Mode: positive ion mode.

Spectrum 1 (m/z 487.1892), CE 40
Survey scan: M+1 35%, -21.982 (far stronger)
- above 70% of base peak: 487.191 [precursor]
- 10-30%: 217.125 / 220.059 [C9H11NNaO4+] / 293.111 [C12H18N2NaO5+] / 387.174 [C15H28N2NaO8+]
- below 10%: 85.029 [C4H5O2+] / 97.029 [C5H5O2+] / 145.050 [C6H9O4+] / 160.899 / 217.152 / 225.121 [C9H18N2NaO3+] / 232.029 / 265.760 / 300.973 / 312.374 / 317.689 / 325.136 / 347.094 [C12H20NaO10+]
-> Tentatively COC1=C(NC(CCC(N)=O)COC2OC(CO)C(O)C(O)C2O)CC(O)(CO)CC1=O or a related isomer (C19H32N2O11, [M+Na]+). Another ion of the same compound would help confirm this. RT = 109 s

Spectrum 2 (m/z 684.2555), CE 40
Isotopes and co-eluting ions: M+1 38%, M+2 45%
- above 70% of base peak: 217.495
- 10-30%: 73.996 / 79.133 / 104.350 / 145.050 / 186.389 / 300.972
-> Best ion formula, uncertain: C24H46NO21+. Much of the strong signal is not assigned to this ion. RT = 107 s

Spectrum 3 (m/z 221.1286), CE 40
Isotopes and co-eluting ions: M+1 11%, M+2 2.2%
- above 70% of base peak: 221.128 [precursor]
- 10-30%: 58.066 [C3H8N+]
- below 10%: 72.938 / 74.061 [C3H8NO+] / 104.107 / 116.964 / 148.076 [C9H10NO+ (C3H7NO lost)] / 160.076 [C10H10NO+ (C2H7NO lost)]
-> Ion C12H17N2O2+, likely [M+H]+ of C12H16N2O2; structure open. RT = 104 s.
Possible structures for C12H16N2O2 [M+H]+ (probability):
  O=c1cccc2n1CC1CC2CN(CO)C1 (0.46)
  C[N+]1([O-])CC2CC(C1)c1cccc(=O)n1C2 (0.03)
  something else (0.51)

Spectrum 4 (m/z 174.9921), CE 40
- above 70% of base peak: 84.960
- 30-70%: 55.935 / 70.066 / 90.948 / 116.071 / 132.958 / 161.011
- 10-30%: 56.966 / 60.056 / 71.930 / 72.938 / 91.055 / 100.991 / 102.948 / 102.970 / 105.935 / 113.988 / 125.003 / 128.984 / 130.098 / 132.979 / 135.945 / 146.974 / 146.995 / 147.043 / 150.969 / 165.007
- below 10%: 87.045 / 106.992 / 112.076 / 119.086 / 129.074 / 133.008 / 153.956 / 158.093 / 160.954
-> No confident formula. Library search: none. The spectrum may be mixed. RT = 109 s

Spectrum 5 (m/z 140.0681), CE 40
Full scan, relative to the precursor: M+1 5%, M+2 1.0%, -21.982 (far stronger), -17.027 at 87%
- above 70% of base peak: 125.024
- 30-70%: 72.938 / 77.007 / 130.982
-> Best ion formula, uncertain: C5H11NNaO2+. Possibly formed in the source. Much of the strong signal is not assigned to this ion. RT = 105 s

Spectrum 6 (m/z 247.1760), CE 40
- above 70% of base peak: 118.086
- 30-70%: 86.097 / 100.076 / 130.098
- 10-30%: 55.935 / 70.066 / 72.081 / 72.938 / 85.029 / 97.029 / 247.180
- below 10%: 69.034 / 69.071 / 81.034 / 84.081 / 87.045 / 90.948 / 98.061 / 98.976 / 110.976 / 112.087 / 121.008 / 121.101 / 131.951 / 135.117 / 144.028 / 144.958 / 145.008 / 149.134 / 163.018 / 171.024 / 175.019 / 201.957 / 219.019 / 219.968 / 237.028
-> Small ions: 130.098 C5H12N3O+, 118.086 C5H12NO2+, 112.087 C5H10N3+, 100.076 C5H10NO+, 98.061 C5H8NO+, 86.097 C5H12N+, 72.081 C4H10N+, 70.066 C4H8N+. Candidate ion formulas, none certain: C10H23N4O3+ (score 0.18, explains 70%). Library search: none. The spectrum may be mixed. RT = 109 s

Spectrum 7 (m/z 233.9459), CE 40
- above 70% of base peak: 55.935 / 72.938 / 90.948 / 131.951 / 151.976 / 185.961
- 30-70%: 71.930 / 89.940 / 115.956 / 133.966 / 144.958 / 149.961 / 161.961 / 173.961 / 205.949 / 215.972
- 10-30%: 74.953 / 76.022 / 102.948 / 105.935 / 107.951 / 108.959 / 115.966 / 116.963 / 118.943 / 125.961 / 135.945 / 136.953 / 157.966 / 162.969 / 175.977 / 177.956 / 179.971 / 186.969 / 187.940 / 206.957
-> Reads as inorganic or metal-containing ion. The spectrum may be mixed. RT = 106 s

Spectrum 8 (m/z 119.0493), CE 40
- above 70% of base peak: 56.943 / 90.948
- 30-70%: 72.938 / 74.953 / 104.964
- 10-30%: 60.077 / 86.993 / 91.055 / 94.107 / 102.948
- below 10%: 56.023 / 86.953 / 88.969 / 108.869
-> The ion is C8H7O+. Possibly formed in the source. Much of the strong signal is not assigned to this ion. The spectrum may be mixed. RT = 105 s

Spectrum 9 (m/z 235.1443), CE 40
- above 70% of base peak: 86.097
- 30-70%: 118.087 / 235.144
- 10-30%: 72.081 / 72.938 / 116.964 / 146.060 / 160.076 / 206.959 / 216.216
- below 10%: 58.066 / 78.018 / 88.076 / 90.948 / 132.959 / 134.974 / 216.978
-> Small ions: 88.076 C4H10NO+, 86.097 C5H12N+, 72.081 C4H10N+, 58.066 C3H8N+. No confident formula. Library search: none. The spectrum may be mixed. RT = 110 s

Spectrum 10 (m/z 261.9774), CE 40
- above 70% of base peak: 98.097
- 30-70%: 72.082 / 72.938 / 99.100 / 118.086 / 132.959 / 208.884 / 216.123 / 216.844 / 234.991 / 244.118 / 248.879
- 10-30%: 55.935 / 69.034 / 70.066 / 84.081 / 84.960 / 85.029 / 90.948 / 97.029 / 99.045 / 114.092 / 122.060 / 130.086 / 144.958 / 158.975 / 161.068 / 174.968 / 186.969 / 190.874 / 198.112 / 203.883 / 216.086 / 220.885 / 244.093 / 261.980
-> No confident formula. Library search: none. The spectrum may be mixed. RT = 110 s

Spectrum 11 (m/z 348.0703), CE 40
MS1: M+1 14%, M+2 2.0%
- above 70% of base peak: 136.062
- 10-30%: 348.070 [precursor]
- below 10%: 97.029 [C5H5O2+]
-> [M+H]+ of C10H14N5O7P, probably adenosine 5'-monophosphate, Nc1ncnc2c1ncn2C1OC(COP(=O)(O)O)C(O)C1O. Class: Purine nucleotides. RT = 105 s.
Possible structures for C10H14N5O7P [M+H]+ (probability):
  adenosine 5'-monophosphate, Nc1ncnc2c1ncn2C1OC(COP(=O)(O)O)C(O)C1O (0.79)
  2'-Adenylic acid, Nc1ncnc2c1ncn2C1OC(CO)C(O)C1OP(=O)(O)O (0.05)
  3'-AMP, Nc1ncnc2c1ncn2C1OC(CO)C(OP(=O)(O)O)C1O (0.04)
  7-(5-O-phosphono-ribofuranosyl)-7H-purin-2-amine, N=c1nc2ncn(C3OC(COP(=O)(O)O)C(O)C3O)c2c[nH]1 (0.03)
  something else (0.09)

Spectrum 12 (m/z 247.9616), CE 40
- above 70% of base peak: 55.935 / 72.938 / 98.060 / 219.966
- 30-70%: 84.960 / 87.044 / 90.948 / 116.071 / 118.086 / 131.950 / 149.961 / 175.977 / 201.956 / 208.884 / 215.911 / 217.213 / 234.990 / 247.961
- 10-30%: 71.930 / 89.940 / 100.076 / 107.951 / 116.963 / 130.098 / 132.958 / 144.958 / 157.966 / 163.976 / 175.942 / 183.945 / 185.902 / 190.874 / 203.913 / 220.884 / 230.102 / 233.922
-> Reads as inorganic or metal-containing ion. The spectrum may be mixed. RT = 106 s

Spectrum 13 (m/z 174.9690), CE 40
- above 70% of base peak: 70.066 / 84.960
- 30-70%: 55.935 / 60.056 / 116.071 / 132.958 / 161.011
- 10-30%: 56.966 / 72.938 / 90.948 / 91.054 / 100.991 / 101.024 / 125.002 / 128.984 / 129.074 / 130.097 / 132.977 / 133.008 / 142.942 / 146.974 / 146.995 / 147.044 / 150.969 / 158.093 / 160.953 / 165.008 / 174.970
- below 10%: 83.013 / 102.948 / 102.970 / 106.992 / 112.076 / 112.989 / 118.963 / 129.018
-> Precursor loses C2H2O to 132.958. Small ions: 83.013 C4H3O2+. No confident formula. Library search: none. The spectrum may be mixed. RT = 105 s

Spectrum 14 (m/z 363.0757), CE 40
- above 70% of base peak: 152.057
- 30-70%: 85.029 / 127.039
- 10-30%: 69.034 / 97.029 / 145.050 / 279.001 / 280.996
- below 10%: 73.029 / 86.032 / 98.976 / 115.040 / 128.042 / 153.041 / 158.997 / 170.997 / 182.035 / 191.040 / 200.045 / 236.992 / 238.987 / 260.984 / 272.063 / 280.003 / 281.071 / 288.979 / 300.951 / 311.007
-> Small ions: 97.029 C5H5O2+, 85.029 C4H5O2+, 73.029 C3H5O2+, 69.034 C4H5O+. Candidate ion formulas, none certain: C15H15N4O5S+ (score 0.47, explains 79%). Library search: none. The spectrum may be mixed. RT = 109 s

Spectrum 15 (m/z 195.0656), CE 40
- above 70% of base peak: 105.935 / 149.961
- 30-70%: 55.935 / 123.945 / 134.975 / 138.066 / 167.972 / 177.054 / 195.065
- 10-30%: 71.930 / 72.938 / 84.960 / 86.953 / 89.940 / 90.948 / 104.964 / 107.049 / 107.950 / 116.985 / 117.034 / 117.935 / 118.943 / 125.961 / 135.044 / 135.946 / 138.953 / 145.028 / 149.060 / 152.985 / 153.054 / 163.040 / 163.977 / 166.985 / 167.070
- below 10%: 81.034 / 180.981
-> Best ion formula, uncertain: C10H11O4+. Another ion of the same compound would help confirm this. Much of the strong signal is not assigned to this ion. The spectrum may be mixed. RT = 107 s

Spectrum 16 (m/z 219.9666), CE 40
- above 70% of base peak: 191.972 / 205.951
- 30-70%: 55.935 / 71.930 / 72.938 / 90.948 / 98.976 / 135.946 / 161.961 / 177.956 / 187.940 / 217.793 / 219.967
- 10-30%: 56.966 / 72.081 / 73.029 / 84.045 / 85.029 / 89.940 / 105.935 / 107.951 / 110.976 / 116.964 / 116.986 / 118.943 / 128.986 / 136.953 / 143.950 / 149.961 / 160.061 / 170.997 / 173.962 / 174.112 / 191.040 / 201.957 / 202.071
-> Likely iron adduct ion: FeC5H8O6+. The spectrum may be mixed. RT = 104 s

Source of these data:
Source: Triticum aestivum
Instrument: Thermo Q Exactive HF-X Orbitrap
Material: grain
Extract: 80% methanol
Strain: Zhengmai 7698
Method: positive polarity, C18
This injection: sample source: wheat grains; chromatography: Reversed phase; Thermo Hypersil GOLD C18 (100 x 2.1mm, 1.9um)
Data set: Comparative untargeted metabolomics analysis the wheat grains in cultivars zhengmai 7698 and zhoumai 22
